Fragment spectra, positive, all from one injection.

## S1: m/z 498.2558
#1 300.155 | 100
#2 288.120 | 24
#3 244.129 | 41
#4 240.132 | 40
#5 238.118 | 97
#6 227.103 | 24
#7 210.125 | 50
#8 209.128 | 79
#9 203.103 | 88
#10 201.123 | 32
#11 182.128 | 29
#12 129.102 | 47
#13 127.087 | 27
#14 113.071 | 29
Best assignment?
Formula: undetermined. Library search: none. RT 128 s.

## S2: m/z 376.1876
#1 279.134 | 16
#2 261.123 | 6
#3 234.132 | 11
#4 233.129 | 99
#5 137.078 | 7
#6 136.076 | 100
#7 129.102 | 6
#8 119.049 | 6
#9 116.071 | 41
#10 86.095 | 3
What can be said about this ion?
Tentatively Pro-Tyr-Pro, O=C(NC(Cc1ccc(O)cc1)C(=O)N1CCCC1C(=O)O)C1CCCN1 or a related isomer (C19H25N3O5, [M+H]+). RT 130 s.
Structure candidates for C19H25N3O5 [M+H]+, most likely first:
0.64 Pro-Tyr-Pro, O=C(NC(Cc1ccc(O)cc1)C(=O)N1CCCC1C(=O)O)C1CCCN1
0.08 Tyr-Pro-Pro, NC(Cc1ccc(O)cc1)C(=O)N1CCCC1C(=O)N1CCCC1C(=O)O
0.28 not listed
Assigned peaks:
279.134: C14H19N2O4+
261.123: C14H17N2O3+
233.129: C13H17N2O2+
136.076: C8H10NO+
129.102: C6H13N2O+
119.049: C8H7O+
116.071: C5H10NO2+

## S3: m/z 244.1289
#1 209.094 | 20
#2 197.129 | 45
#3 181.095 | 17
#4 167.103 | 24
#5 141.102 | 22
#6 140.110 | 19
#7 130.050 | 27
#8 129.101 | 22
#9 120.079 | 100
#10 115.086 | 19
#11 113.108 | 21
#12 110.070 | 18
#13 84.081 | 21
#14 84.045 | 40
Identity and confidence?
Neutral losses: H2O + NH3 to 209.094, C5H7NO3 to 115.086. Fragments with one fitting formula: 115.086 C5H11N2O+, 113.108 C6H13N2+, 84.081 C5H10N+. Possible markers: 84.081 (lysine or pipecolate immonium). Candidate ion formulas, none certain: C10H18N3O4+, score 0.44. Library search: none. RT 131 s.

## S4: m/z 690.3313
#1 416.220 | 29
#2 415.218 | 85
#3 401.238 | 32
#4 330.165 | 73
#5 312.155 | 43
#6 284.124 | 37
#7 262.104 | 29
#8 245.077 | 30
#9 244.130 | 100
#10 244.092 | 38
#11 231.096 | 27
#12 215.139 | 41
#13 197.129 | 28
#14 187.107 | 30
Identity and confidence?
C28H48N7O13+; most likely C28H47N7O13 as [M+H]+. No structure assigned. RT 133 s.
Assigned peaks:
215.139: C10H19N2O3+
197.129: C10H17N2O2+
187.107: C8H15N2O3+

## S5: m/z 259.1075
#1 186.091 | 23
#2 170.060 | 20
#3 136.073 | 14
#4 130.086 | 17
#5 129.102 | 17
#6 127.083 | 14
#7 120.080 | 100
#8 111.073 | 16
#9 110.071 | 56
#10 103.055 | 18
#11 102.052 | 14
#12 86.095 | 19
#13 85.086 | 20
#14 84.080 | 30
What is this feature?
Fragments with one fitting formula: 86.095 C5H12N+, 84.080 C5H10N+. Possible markers: 86.095 (leucine or isoleucine immonium), 84.080 (lysine or pipecolate immonium). Formula: undetermined. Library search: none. RT 134 s.

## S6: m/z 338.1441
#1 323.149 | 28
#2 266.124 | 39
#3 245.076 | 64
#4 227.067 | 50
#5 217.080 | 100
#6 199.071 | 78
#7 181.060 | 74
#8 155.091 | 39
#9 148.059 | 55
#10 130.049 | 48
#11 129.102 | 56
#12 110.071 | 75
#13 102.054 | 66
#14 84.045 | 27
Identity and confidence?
Fragments with one fitting formula: 102.054 C4H8NO2+. Formula: undetermined. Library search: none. RT 135 s.

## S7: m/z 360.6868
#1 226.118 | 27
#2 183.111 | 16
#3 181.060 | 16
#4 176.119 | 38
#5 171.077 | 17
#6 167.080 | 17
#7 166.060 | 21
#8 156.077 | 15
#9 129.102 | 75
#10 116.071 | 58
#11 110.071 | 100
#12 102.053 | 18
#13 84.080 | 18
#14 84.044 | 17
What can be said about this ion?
Fragments with one fitting formula: 116.071 C5H10NO2+, 84.080 C5H10N+. Possible markers: 84.080 (lysine or pipecolate immonium). Formula: undetermined. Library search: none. RT 142 s.

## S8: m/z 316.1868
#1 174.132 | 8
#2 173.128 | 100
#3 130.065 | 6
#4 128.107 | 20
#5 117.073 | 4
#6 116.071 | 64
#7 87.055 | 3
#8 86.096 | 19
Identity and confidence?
C14H26N3O5+; most likely C14H25N3O5 as [M+H]+. No structure assigned. RT 144 s.
Structure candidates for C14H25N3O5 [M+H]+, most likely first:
0.13 Thr-Val-Pro, CC(C)C(NC(=O)C(N)C(C)O)C(=O)N1CCCC1C(=O)O
0.08 Ser-Ile-Pro, CCC(C)C(NC(=O)C(N)CO)C(=O)N1CCCC1C(=O)O
0.04 Ser-Leu-Pro, CC(C)CC(NC(=O)C(N)CO)C(=O)N1CCCC1C(=O)O
0.75 not listed
Assigned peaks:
173.128: C8H17N2O2+
130.065: C9H8N+
128.107: C7H14NO+
116.071: C5H10NO2+
86.096: C5H12N+

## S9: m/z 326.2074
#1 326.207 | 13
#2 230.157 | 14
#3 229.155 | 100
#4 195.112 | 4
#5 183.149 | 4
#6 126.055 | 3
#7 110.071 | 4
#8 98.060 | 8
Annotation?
Tentatively Pro-Pro-Ile, CCC(C)C(NC(=O)C1CCCN1C(=O)C1CCCN1)C(=O)O or a related isomer (C16H27N3O4, [M+H]+). Class: Polypeptides. RT 147 s.
Structure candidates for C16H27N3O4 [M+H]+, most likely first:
0.34 Pro-Pro-Ile, CCC(C)C(NC(=O)C1CCCN1C(=O)C1CCCN1)C(=O)O
0.66 not listed
Assigned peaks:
326.207: precursor
229.155: C11H21N2O3+
183.149: C10H19N2O+
98.060: C5H8NO+

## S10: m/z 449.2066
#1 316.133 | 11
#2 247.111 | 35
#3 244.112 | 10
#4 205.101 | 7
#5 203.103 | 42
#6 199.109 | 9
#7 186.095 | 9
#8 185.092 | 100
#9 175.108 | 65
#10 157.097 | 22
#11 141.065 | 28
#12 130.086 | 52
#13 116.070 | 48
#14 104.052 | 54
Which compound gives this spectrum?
Tentatively CSCCC(NC(=O)C(NC(=O)C(N)C(C)O)C(C)O)C(=O)N1CCCC1C(=O)O or a related isomer (C18H32N4O7S, [M+H]+). RT 148 s.
Structure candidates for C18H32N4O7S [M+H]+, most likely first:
0.59 CSCCC(NC(=O)C(NC(=O)C(N)C(C)O)C(C)O)C(=O)N1CCCC1C(=O)O
0.41 not listed
Assigned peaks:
247.111: C10H19N2O3S+
203.103: C8H15N2O4+
199.109: C9H15N2O3+
185.092: C8H13N2O3+
175.108: C7H15N2O3+
157.097: C7H13N2O2+
141.065: C6H9N2O2+
130.086: C6H12NO2+
116.070: C5H10NO2+
104.052: C4H10NS+

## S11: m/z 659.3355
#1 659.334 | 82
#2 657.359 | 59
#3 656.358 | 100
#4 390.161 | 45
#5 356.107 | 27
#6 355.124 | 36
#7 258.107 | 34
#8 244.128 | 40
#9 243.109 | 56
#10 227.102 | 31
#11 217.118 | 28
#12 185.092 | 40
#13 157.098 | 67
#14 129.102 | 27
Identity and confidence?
C27H47N8O11+; most likely C27H46N8O11 as [M+H]+. No structure assigned. A better scan would help confirm this. RT 150 s.
Structure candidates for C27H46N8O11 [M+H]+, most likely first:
0.13 CCC(C)C(N)C(=O)NCC(=O)NC(C(=O)NC(CC(N)=O)C(=O)NC(CCC(N)=O)C(=O)NC(CCC(=O)O)C(=O)O)C(C)C (in silico)
0.87 not listed
Assigned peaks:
659.334: precursor
185.092: C8H13N2O3+
157.098: C7H13N2O2+
129.102: C6H13N2O+

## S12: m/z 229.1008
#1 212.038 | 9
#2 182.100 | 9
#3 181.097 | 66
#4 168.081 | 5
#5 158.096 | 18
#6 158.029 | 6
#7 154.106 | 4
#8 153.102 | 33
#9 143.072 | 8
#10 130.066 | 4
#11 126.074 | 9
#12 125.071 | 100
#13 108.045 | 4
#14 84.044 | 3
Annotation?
Tentatively cyclo(methionylpropyl), CSCCC1NC(=O)C2CCCN2C1=O or a related isomer (C10H16N2O2S, [M+H]+). RT 158 s.
Structure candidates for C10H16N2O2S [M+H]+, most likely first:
0.53 cyclo(methionylpropyl), CSCCC1NC(=O)C2CCCN2C1=O
0.47 not listed
Assigned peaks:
181.097: C9H13N2O2+
158.029: C6H8NO2S+
153.102: C8H13N2O+
125.071: C6H9N2O+
108.045: C6H6NO+

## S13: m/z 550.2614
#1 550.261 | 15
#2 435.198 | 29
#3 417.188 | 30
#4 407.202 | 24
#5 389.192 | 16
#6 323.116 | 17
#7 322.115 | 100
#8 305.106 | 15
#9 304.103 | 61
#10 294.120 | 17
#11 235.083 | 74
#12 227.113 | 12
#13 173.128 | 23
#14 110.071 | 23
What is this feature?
C24H36N7O8+; most likely C24H35N7O8 as [M+H]+. No structure assigned. RT 165 s.
Assigned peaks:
550.261: precursor
173.128: C8H17N2O2+
110.071: C5H8N3+

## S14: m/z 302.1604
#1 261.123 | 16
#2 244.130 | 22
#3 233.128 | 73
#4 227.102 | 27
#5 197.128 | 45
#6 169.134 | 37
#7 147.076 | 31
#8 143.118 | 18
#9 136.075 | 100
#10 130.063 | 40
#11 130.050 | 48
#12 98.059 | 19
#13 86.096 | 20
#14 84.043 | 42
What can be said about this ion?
Fragments with one fitting formula: 86.096 C5H12N+. Possible markers: 86.096 (leucine or isoleucine immonium). Formula: undetermined. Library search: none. RT 167 s.

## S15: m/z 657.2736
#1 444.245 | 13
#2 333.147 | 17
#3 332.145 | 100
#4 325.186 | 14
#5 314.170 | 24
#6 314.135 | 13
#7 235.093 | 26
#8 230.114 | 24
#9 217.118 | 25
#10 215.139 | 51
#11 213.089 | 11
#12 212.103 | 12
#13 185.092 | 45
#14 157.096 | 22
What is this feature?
C27H41N6O13+; most likely C27H40N6O13 as [M+H]+. No structure assigned. RT 168 s.
Structure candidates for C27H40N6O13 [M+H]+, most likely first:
0.14 CC(C)C(NC(=O)C(CC(=O)O)NC(=O)C1CCC(=O)N1)C(=O)N1CCCC1C(=O)NC(CO)C(=O)NC(CCC(=O)O)C(=O)O (in silico)
0.86 not listed
Assigned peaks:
314.135: C13H20N3O6+
230.114: C9H16N3O4+
215.139: C10H19N2O3+
212.103: C9H14N3O3+
185.092: C8H13N2O3+
157.096: C7H13N2O2+

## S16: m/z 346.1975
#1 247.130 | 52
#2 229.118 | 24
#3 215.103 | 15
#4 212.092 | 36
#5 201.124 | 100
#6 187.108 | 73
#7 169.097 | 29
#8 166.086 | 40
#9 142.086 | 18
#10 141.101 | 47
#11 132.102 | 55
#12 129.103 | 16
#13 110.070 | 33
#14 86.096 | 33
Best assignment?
C15H28N3O6+; most likely C15H27N3O6 as [M+H]+. No structure assigned. RT 170 s.
Structure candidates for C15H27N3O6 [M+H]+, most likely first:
0.11 Val-Asp-Leu, CC(C)CC(NC(=O)C(CC(=O)O)NC(=O)C(N)C(C)C)C(=O)O
0.89 not listed
Assigned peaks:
247.130: C10H19N2O5+
229.118: C10H17N2O4+
215.103: C9H15N2O4+
212.092: C10H14NO4+
201.124: C9H17N2O3+
187.108: C8H15N2O3+
169.097: C8H13N2O2+
166.086: C9H12NO2+
142.086: C7H12NO2+
141.101: C7H13N2O+
132.102: C6H14NO2+
129.103: C6H13N2O+
110.070: C5H8N3+
86.096: C5H12N+

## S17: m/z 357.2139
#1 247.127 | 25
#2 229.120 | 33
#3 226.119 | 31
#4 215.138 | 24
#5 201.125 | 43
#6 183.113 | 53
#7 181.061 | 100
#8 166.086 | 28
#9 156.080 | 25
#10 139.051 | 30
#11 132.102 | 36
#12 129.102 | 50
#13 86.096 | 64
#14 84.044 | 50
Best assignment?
C16H29N4O5+; most likely C16H28N4O5 as [M+H]+. No structure assigned. A better scan would help confirm this. RT 171 s.
Structure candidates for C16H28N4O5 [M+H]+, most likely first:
0.14 Pro-Gln-Ile, CCC(C)C(NC(=O)C(CCC(N)=O)NC(=O)C1CCCN1)C(=O)O
0.86 not listed
Assigned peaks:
247.127: C10H19N2O5+
229.120: C10H17N2O4+
226.119: C10H16N3O3+
215.138: C10H19N2O3+
201.125: C9H17N2O3+
183.113: C9H15N2O2+
181.061: C8H9N2O3+
166.086: C9H12NO2+
156.080: C11H10N+
139.051: C6H7N2O2+
132.102: C6H14NO2+
129.102: C6H13N2O+
86.096: C5H12N+
84.044: C4H6NO+

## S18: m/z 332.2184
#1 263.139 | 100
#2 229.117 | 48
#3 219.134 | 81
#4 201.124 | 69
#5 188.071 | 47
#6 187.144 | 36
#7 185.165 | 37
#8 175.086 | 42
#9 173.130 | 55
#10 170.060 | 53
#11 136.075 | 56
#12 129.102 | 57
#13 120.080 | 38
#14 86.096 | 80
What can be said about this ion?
The ion is C15H30N3O5+. This ion alone may not settle the call. RT 171 s.
Assigned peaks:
229.117: C10H17N2O4+
219.134: C9H19N2O4+
201.124: C9H17N2O3+
187.144: C9H19N2O2+
185.165: C10H21N2O+
175.086: C10H11N2O+
173.130: C8H17N2O2+
170.060: C11H8NO+
136.075: C8H10NO+
129.102: C6H13N2O+
120.080: C8H10N+
86.096: C5H12N+

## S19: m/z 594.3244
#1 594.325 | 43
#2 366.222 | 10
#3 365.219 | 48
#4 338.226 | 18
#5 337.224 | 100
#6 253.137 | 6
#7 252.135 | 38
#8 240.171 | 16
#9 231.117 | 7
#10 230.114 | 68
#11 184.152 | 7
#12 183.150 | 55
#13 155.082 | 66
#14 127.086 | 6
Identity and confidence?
Tentatively CCC(C)C(NC(=O)C1CCCN1C(=O)CNC(=O)C1CCCN1)C(=O)N1CCCC1C(=O)NC(CC(N)=O)C(=O)O or a related isomer (C27H43N7O8, [M+H]+). RT 172 s.
Structure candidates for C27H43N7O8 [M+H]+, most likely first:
0.69 CCC(C)C(NC(=O)C1CCCN1C(=O)CNC(=O)C1CCCN1)C(=O)N1CCCC1C(=O)NC(CC(N)=O)C(=O)O
0.04 CC(C)CC(NC(=O)C1CCCN1C(=O)CNC(=O)C1CCCN1)C(=O)N1CCCC1C(=O)NC(CC(N)=O)C(=O)O (in silico)
0.27 not listed
Assigned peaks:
594.325: precursor
252.135: C12H18N3O3+
240.171: C12H22N3O2+
183.150: C10H19N2O+
155.082: C7H11N2O2+
127.086: C6H11N2O+

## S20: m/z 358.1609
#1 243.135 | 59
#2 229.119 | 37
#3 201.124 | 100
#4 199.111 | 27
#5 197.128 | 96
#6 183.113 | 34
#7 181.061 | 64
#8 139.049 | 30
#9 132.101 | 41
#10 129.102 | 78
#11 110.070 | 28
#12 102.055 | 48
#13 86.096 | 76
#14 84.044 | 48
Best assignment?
Tentative composition C15H24N3O7+. RT 172 s.
Assigned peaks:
243.135: C11H19N2O4+
229.119: C10H17N2O4+
201.124: C9H17N2O3+
197.128: C10H17N2O2+
183.113: C9H15N2O2+
181.061: C8H9N2O3+
139.049: C6H7N2O2+
132.101: C6H14NO2+
129.102: C6H13N2O+
110.070: C5H8N3+
102.055: C4H8NO2+
86.096: C5H12N+
84.044: C4H6NO+

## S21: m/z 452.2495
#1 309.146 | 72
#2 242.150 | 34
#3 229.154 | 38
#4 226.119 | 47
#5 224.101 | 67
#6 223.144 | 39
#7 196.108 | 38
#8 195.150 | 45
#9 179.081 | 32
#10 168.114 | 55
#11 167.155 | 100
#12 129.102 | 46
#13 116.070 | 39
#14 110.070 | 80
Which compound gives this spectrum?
C21H34N5O6+; most likely C21H33N5O6 as [M+H]+. No structure assigned. A better scan would help confirm this. RT 173 s.
Assigned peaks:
242.150: C11H20N3O3+
229.154: C11H21N2O3+
226.119: C10H16N3O3+
223.144: C12H19N2O2+
196.108: C9H14N3O2+
195.150: C11H19N2O+
179.081: C9H11N2O2+
168.114: C8H14N3O+
167.155: C10H19N2+
129.102: C6H13N2O+
116.070: C5H10NO2+
110.070: C5H8N3+

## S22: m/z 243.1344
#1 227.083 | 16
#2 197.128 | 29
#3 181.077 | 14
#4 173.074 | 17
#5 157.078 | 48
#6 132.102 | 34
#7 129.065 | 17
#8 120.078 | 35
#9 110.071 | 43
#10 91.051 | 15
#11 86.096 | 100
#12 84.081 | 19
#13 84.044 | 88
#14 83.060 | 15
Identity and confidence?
Tentative composition C11H19N2O4+. Class: Carboxylic acids and derivatives. RT 177 s.
Structure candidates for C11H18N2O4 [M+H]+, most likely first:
0.10 Pyroglutamylleucine, CC(C)CC(NC(=O)C1CCC(=O)N1)C(=O)O
0.03 PyroglutamylIsoleucine, CCC(C)C(NC(=O)C1CCC(=O)N1)C(=O)O
0.87 not listed
Assigned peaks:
197.128: C10H17N2O2+
157.078: C10H9N2+
132.102: C6H14NO2+
129.065: C5H9N2O2+
91.051: C2H7N2O2+
86.096: C5H12N+
84.081: C5H10N+
84.044: C4H6NO+
83.060: C4H7N2+

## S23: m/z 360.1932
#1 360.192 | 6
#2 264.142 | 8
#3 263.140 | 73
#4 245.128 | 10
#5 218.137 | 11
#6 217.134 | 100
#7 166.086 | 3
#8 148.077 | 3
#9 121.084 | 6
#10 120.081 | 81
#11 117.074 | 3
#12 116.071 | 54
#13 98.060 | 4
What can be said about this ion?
Tentatively Pro-Phe-Pro, O=C(NC(Cc1ccccc1)C(=O)N1CCCC1C(=O)O)C1CCCN1 or a related isomer (C19H25N3O4, [M+H]+). Class: Polypeptides. RT 178 s.
Structure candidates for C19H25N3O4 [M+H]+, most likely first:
0.58 Pro-Phe-Pro, O=C(NC(Cc1ccccc1)C(=O)N1CCCC1C(=O)O)C1CCCN1
0.08 Phe-Pro-Pro, NC(Cc1ccccc1)C(=O)N1CCCC1C(=O)N1CCCC1C(=O)O
0.34 not listed
Assigned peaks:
360.192: precursor
263.140: C14H19N2O3+
245.128: C14H17N2O2+
217.134: C13H17N2O+
120.081: C8H10N+
116.071: C5H10NO2+

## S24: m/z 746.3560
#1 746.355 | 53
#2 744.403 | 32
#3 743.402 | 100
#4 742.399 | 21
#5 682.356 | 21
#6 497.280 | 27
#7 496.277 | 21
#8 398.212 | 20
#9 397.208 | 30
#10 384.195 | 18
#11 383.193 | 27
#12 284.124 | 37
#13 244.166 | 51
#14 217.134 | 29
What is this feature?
C35H52N7O9S+; most likely C35H51N7O9S as [M+H]+. No structure assigned. A better scan would help confirm this. RT 183 s.
Structure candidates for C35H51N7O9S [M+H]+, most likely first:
0.16 CS(=O)CCC(NC(=O)C1CCC(=O)N1)C(=O)N1CCCC1C(=O)NC(Cc1ccccc1)C(=O)N1CCCC1C(=O)NC(CCCCN)C(=O)O (in silico)
0.84 not listed
Assigned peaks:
746.355: precursor
244.166: C11H22N3O3+
217.134: C13H17N2O+

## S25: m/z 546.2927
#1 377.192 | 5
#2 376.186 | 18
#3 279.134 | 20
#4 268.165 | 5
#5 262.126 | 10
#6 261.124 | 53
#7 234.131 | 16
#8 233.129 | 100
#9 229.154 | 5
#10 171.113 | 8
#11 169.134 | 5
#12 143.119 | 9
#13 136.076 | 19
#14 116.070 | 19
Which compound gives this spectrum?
Tentatively CC(N)C(=O)NC(C(=O)N1CCCC1C(=O)NC(Cc1ccc(O)cc1)C(=O)N1CCCC1C(=O)O)C(C)C or a related isomer (C27H39N5O7, [M+H]+). RT 195 s.
Structure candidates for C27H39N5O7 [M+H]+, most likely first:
0.62 CC(N)C(=O)NC(C(=O)N1CCCC1C(=O)NC(Cc1ccc(O)cc1)C(=O)N1CCCC1C(=O)O)C(C)C
0.38 not listed
Assigned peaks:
279.134: C14H19N2O4+
268.165: C13H22N3O3+
261.124: C14H17N2O3+
233.129: C13H17N2O2+
229.154: C11H21N2O3+
171.113: C8H15N2O2+
169.134: C9H17N2O+
143.119: C7H15N2O+
136.076: C8H10NO+
116.070: C5H10NO2+

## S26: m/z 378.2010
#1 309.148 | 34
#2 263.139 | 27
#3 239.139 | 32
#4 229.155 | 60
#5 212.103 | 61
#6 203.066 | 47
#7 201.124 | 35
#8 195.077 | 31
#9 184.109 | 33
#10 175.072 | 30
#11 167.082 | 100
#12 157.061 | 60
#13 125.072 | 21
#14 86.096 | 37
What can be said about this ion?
Reads as magnesium adduct ion (MgC18H30N2O5+). RT 202 s.

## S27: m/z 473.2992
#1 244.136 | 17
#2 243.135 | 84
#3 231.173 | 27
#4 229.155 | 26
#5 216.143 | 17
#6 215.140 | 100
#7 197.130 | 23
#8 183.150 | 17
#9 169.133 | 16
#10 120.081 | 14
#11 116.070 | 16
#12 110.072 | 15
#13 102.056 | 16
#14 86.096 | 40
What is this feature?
C22H41N4O7+; most likely C22H40N4O7 as [M+H]+. No structure assigned. RT 205 s.
Assigned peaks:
243.135: C11H19N2O4+
229.155: C11H21N2O3+
215.140: C10H19N2O3+
197.130: C10H17N2O2+
183.150: C10H19N2O+
169.133: C9H17N2O+
120.081: C8H10N+
116.070: C5H10NO2+
110.072: C5H8N3+
102.056: C4H8NO2+
86.096: C5H12N+

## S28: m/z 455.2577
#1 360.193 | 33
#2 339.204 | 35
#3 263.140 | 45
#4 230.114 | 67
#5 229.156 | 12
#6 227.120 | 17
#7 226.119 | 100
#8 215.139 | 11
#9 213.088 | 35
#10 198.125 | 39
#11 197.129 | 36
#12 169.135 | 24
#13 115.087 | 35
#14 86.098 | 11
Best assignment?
Fragments with one fitting formula: 115.087 C5H11N2O+, 86.098 C5H12N+. Formula: undetermined. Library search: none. RT 206 s.

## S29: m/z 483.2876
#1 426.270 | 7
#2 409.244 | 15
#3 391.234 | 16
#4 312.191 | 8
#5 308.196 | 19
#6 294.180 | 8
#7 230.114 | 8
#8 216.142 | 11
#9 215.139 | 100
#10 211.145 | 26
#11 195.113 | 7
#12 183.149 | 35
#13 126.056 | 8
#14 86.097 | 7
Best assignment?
Fragments with one fitting formula: 86.097 C5H12N+. Candidate ion formulas, none certain: C25H43N2O5S+, score 0.11. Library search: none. RT 207 s.

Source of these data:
Source given for the study: environmental samples
Acquired on: maXis
Preparation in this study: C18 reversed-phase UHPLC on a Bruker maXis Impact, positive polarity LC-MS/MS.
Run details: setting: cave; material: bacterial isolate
Title: Cave Bacteria Metabolic Profiling
Tags: Cave Bacteria
MassIVE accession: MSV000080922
